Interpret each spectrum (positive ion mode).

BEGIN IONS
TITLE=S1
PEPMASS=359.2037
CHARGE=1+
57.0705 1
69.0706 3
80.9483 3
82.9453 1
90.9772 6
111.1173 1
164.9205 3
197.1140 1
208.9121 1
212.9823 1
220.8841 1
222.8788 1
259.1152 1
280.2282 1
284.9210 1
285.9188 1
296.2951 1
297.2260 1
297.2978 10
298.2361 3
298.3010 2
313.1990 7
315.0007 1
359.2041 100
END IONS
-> Precursor loses CH2O2 to 313.1990. By mass alone: 111.1173 C8H15+, 69.0706 C5H9+, 57.0705 C4H9+. No confident formula. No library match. Retention time: 79.7 min.

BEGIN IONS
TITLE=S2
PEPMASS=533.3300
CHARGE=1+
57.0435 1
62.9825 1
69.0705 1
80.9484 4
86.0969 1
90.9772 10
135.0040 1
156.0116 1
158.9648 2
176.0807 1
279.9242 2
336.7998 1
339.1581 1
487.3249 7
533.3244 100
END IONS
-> Precursor loses CH2O2 to 487.3249. By mass alone: 86.0969 C5H12N+, 69.0705 C5H9+. No confident formula. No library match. Retention time: 79.0 min.

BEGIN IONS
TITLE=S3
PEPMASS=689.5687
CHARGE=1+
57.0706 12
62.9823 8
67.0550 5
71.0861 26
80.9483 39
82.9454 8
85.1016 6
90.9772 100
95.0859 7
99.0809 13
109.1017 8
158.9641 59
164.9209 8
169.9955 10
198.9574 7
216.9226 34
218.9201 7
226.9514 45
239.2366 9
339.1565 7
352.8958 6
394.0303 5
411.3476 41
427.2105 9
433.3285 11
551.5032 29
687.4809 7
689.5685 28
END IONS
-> Tentative composition C41H78NaO6+. The call may need more than this one scan. Some main peaks are unassigned, so the spectrum may be mixed. Retention time: 78.4 min.

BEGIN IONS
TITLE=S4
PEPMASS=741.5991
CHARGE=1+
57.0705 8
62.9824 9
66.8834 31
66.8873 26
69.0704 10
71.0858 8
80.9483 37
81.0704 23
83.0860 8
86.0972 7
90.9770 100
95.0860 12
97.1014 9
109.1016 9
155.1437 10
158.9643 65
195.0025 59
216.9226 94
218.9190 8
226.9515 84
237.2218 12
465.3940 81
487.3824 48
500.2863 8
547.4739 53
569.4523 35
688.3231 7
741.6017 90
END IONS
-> The ion is C45H82NaO6+. Some main peaks are unassigned, so the spectrum may be mixed. Retention time: 78.7 min.

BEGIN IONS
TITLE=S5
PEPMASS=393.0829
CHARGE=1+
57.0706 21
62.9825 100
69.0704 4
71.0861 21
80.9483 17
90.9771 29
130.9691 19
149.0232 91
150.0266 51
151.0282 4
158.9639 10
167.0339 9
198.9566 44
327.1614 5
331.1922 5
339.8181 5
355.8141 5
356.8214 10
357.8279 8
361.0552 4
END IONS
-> By mass alone: 149.0232 C8H5O3+, 71.0861 C5H11+. Commonly read as 149.0232 (phthalate), though other structures fit. No confident formula. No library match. Retention time: 78.3 min.

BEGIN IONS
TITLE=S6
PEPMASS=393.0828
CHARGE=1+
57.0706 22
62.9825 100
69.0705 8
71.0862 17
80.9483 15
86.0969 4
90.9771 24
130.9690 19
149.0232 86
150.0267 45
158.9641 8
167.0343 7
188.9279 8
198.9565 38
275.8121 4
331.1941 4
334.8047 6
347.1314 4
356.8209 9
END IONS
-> By mass alone: 149.0232 C8H5O3+, 71.0862 C5H11+, 69.0705 C5H9+. Commonly read as 149.0232 (phthalate), though other structures fit. No confident formula. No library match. Retention time: 79.3 min.

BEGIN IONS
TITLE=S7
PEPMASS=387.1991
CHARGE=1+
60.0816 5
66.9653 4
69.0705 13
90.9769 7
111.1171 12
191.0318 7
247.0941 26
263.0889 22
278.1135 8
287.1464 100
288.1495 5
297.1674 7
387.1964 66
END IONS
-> By mass alone: 111.1171 C8H15+, 69.0705 C5H9+. No confident formula. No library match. Retention time: 78.7 min.

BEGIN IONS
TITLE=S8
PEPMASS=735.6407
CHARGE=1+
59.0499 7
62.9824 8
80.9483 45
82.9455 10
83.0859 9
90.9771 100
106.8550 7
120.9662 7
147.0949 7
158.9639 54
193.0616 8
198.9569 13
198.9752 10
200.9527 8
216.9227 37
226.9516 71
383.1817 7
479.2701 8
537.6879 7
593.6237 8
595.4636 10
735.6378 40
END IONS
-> By mass alone: 83.0859 C6H11+, 59.0499 C3H7O+. No confident formula. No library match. Retention time: 79.4 min.

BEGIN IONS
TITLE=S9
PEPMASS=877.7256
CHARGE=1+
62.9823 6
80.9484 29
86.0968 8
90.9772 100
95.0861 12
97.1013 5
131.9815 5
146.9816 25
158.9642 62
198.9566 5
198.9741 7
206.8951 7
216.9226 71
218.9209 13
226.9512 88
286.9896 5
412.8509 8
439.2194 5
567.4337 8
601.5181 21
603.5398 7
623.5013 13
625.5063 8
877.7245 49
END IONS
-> The ion is C55H98NaO6+. Some main peaks are unassigned, so the spectrum may be mixed. Retention time: 80.0 min.

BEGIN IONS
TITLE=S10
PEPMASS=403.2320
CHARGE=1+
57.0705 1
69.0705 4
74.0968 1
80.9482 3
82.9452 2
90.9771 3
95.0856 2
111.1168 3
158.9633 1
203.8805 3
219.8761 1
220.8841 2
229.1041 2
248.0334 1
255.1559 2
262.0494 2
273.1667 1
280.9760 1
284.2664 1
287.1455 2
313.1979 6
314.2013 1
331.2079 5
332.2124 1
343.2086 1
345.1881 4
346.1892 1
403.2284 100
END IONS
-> By mass alone: 111.1168 C8H15+, 95.0856 C7H11+, 74.0968 C4H12N+, 69.0705 C5H9+, 57.0705 C4H9+. No confident formula. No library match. Retention time: 79.7 min.

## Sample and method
Organism: Bathymodiolus gladius
Mass spectrometer: Q Exactive
Preparation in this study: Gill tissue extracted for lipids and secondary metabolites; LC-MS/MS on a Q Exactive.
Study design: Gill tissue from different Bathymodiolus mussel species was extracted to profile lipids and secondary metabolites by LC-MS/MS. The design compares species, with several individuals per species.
Material: gill tissue
Title: Bathymodiolus comp
MassIVE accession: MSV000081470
